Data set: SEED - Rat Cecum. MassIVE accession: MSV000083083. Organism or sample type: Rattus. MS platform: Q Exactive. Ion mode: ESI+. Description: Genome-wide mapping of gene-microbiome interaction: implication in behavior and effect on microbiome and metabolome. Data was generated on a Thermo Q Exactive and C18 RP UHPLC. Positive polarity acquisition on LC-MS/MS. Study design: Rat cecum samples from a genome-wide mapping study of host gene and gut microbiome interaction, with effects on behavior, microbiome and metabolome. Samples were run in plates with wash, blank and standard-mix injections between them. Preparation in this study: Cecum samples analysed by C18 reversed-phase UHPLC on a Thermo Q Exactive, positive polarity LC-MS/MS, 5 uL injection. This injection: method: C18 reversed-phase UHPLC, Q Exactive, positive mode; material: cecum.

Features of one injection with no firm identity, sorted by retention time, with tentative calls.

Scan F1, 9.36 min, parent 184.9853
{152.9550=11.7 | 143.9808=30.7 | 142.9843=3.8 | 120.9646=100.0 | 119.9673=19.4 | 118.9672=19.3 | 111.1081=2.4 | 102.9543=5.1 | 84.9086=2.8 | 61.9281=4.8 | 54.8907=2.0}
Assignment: Reads as inorganic or metal-containing ion.

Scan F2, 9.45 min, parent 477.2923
{365.1676=74.1 C20H27FO3P+ (C8H16 lost) | 309.1040=100.0 C16H19FO3P+ (C12H24 lost) | 254.0452=8.7 | 253.0420=80.1 | 147.1166=8.4 C11H15+ | 98.0500=5.7 | 92.9251=5.8 | 68.8789=6.0 | 65.0723=5.6 | 57.0703=42.0 C4H9+}
Assignment: Tentative composition C28H43FO3P+.
Candidates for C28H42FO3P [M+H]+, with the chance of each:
CC(C)(C)c1ccc(OP(=O)(F)Oc2ccc(C(C)(C)C)cc2C(C)(C)C)c(C(C)(C)C)c1, p=0.49
something else, p=0.51

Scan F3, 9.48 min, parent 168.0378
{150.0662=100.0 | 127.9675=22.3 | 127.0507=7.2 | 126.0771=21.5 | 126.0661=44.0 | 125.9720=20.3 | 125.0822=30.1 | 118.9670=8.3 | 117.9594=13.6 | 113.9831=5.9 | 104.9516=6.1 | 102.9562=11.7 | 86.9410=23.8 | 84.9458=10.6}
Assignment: Reads as inorganic or metal-containing ion. A better scan would help confirm this.

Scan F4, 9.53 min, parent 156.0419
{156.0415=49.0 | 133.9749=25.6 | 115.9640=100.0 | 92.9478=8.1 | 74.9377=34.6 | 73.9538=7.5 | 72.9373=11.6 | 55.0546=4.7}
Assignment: Reads as inorganic or metal-containing ion.

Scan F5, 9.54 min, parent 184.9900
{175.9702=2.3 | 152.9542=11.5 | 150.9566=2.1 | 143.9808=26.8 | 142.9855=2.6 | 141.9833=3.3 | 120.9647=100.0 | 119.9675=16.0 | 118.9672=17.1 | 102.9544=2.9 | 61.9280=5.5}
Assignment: Reads as inorganic or metal-containing ion.

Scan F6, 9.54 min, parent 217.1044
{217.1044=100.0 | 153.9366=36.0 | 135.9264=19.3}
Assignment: Reads as inorganic or metal-containing ion. A better scan would help confirm this.

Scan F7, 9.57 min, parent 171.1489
{171.1490=88.2 C9H19N2O+ precursor | 147.9687=6.3 | 139.9882=4.4 | 129.9577=6.0 | 122.0128=3.1 | 116.9719=23.5 | 99.9481=3.1 | 90.9477=7.4 | 89.0708=100.0 C3H9N2O+ (C6H10 lost) | 87.1069=2.9 | 85.9675=3.0 | 83.0855=18.3 C6H11+ (C3H8N2O lost) | 72.9372=6.7 | 72.0446=64.0 C3H6NO+ (C6H13N lost) | 55.0546=6.6 C4H7+ (C5H12N2O lost)}
Assignment: [M+H]+ of C9H18N2O; best candidate, uncertain: 3-Cyclohexyl-1,1-dimethylurea, CN(C)C(=O)NC1CCCCC1.
Candidates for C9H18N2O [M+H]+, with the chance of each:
3-Cyclohexyl-1,1-dimethylurea, CN(C)C(=O)NC1CCCCC1, p=0.58
something else, p=0.42

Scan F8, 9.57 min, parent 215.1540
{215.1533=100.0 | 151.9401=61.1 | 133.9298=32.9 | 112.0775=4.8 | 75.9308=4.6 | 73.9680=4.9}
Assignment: Tentative composition C14H19N2+. Another ion of the same compound would help confirm this.

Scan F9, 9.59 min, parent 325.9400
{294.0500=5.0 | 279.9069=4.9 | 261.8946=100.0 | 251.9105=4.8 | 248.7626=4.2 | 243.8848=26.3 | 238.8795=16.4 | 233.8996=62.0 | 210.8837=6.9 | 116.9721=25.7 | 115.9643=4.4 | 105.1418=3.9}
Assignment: Reads as inorganic or metal-containing ion.

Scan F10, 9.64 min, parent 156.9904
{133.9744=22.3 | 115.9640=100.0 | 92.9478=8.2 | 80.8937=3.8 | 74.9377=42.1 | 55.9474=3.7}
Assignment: Reads as inorganic or metal-containing ion.

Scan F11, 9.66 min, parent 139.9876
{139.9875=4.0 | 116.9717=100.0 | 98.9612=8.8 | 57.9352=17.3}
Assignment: Reads as inorganic or metal-containing ion.

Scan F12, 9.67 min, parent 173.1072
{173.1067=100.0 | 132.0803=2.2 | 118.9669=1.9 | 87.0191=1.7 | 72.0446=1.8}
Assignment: Tentative composition C11H13N2+.

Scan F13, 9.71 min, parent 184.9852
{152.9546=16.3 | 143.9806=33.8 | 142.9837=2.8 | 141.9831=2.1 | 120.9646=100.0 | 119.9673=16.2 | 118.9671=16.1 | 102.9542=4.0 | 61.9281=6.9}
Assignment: Reads as inorganic or metal-containing ion.

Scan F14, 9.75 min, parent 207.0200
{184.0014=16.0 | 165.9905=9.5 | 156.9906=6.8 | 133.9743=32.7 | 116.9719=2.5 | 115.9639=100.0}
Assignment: Reads as inorganic or metal-containing ion. A better scan would help confirm this.

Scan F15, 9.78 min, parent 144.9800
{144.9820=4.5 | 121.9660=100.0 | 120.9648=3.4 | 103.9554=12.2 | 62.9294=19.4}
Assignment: Reads as inorganic or metal-containing ion. A better scan would help confirm this.

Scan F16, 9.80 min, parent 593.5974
{593.5974=3.2 C38H77N2O2+ precursor | 327.3368=19.3 C20H43N2O+ | 311.3123=8.5 | 310.3093=100.0 C20H40NO+ | 309.3257=28.1 C20H41N2+}
Assignment: Likely CCCCCCCCCCCCCCCCCC(=O)NCCNC(=O)CCCCCCCCCCCCCCCCC or a close isomer (C38H76N2O2, [M+H]+). Class: Fatty Acyls.
Candidates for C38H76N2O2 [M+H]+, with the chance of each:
CCCCCCCCCCCCCCCCCC(=O)NCCNC(=O)CCCCCCCCCCCCCCCCC, p=0.75
something else, p=0.25

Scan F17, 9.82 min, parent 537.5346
{477.5254=3.6 | 471.2842=4.0 | 468.2246=3.5 | 462.5152=4.2 | 299.3048=21.0 C18H39N2O+ | 282.3074=5.8 | 282.2783=100.0 C18H36NO+ | 281.2937=29.6 | 252.7402=3.3 | 59.8868=2.8}
Assignment: Likely N-[2-(hexadecanoylamino)ethyl]hexadecanamide, CCCCCCCCCCCCCCCC(=O)NCCNC(=O)CCCCCCCCCCCCCCC or a close isomer (C34H68N2O2, [M+H]+). Class: Fatty Acyls.
Candidates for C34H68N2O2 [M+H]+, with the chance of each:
N-[2-(hexadecanoylamino)ethyl]hexadecanamide, CCCCCCCCCCCCCCCC(=O)NCCNC(=O)CCCCCCCCCCCCCCC, p=0.72
2-hexyl-N-[2-(2-hexyldecanoylamino)ethyl]decanamide, CCCCCCCCC(CCCCCC)C(=O)NCCNC(=O)C(CCCCCC)CCCCCCCC, p=0.04
something else, p=0.24

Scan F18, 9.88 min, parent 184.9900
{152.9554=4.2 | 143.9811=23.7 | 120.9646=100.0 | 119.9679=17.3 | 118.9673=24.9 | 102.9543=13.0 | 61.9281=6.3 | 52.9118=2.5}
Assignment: Reads as inorganic or metal-containing ion.

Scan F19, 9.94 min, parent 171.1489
{171.1491=100.0 C9H19N2O+ precursor | 147.9687=12.6 | 116.9716=17.7 | 99.9478=11.6 | 89.0710=75.8 C3H9N2O+ (C6H10 lost) | 83.0858=11.3 C6H11+ (C3H8N2O lost) | 72.9373=20.8 | 72.0446=65.4 C3H6NO+ (C6H13N lost) | 54.9984=7.5 | 51.9000=7.5}
Assignment: [M+H]+ of C9H18N2O; best candidate, uncertain: 3-Cyclohexyl-1,1-dimethylurea, CN(C)C(=O)NC1CCCCC1.
Candidates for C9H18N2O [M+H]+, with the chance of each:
3-Cyclohexyl-1,1-dimethylurea, CN(C)C(=O)NC1CCCCC1, p=0.58
something else, p=0.42

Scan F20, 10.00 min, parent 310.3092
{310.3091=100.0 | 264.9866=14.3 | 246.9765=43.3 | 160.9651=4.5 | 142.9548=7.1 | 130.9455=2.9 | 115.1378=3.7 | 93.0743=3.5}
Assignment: Composition C20H40NO+; not identified further. Possibly formed in the source.

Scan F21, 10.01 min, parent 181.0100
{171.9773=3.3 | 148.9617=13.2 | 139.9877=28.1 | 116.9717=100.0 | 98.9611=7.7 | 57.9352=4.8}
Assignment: Reads as inorganic or metal-containing ion.

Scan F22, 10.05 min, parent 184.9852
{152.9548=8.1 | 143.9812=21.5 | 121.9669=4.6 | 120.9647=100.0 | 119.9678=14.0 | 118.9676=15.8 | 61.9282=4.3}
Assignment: Reads as inorganic or metal-containing ion.
